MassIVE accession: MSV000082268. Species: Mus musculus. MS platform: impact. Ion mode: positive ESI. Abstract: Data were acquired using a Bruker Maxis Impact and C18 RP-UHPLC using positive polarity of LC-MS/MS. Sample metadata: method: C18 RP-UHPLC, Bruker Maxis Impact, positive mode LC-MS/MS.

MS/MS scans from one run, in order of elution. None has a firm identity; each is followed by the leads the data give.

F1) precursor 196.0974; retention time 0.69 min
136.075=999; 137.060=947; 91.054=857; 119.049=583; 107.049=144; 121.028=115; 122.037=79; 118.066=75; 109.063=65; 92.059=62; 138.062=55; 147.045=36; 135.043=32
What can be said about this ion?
Likely Tyrosine methyl ester, COC(=O)C(N)Cc1ccc(O)cc1 (C10H13NO3, [M+H]+). Confidence 0.81.
Candidates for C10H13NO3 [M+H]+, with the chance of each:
- Tyrosine methyl ester, COC(=O)C(N)Cc1ccc(O)cc1: 0.81
- other: 0.19

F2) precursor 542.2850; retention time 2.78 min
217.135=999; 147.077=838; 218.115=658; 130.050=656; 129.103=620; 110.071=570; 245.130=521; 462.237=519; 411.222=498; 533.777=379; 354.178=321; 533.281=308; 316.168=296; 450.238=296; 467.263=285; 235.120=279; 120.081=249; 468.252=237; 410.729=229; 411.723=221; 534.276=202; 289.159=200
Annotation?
Ion formula probably C24H40N5O9+. This scan alone may not settle the call. Confidence 0.65.

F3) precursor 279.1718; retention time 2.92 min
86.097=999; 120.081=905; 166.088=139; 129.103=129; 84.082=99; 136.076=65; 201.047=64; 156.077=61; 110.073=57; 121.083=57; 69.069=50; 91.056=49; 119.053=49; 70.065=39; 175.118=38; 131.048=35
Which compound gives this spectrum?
Ion formula probably C15H23N2O3+. This scan alone may not settle the call. Confidence 0.62.
Candidates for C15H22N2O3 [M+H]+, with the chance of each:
- H-Leu-Phe-OH, CC(C)CC(N)C(=O)NC(Cc1ccccc1)C(=O)O: 0.15
- H-Ile-Phe, CCC(C)C(N)C(=O)NC(Cc1ccccc1)C(=O)O: 0.05
- other: 0.80

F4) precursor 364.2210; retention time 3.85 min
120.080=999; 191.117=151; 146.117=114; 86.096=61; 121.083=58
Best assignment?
Ion C19H30N3O4+, likely [M+H]+ of C19H29N3O4; structure open. This scan alone may not settle the call. Confidence 0.79.
Candidates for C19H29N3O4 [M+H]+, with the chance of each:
- COC(=O)C(CC(C)C)NC(=O)C(Cc1ccccc1)NC(=O)C(C)N (in silico): 0.10
- other: 0.90

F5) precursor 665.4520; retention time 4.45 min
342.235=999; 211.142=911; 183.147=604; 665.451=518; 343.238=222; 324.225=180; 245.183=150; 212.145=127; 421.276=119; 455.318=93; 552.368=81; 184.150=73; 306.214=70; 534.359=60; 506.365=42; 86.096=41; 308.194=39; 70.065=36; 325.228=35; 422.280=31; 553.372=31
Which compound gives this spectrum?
Ion formula probably C34H61N6O7+. This scan alone may not settle the call. Confidence 0.71.

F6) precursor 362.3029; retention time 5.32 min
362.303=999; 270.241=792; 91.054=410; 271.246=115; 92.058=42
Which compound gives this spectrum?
[M]+ of C23H40NO2; a weak lead is C[N+](C)(CCCCCCCCCCCCCC(=O)O)Cc1ccccc1 or something close to it. Confidence 0.60.
Candidates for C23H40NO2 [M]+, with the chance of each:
- C[N+](C)(CCCCCCCCCCCCCC(=O)O)Cc1ccccc1: 0.60
- Benzyl-(1-ethoxycarbonyl-undecyl)-dimethyl-ammonium, CCCCCCCCCCC(C(=O)OCC)[N+](C)(C)Cc1ccccc1: 0.03
- other: 0.37

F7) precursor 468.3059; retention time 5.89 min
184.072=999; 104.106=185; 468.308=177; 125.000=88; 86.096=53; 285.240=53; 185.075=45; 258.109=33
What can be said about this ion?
Ion formula probably C22H47NO7P+. This scan alone may not settle the call. Confidence 0.83.
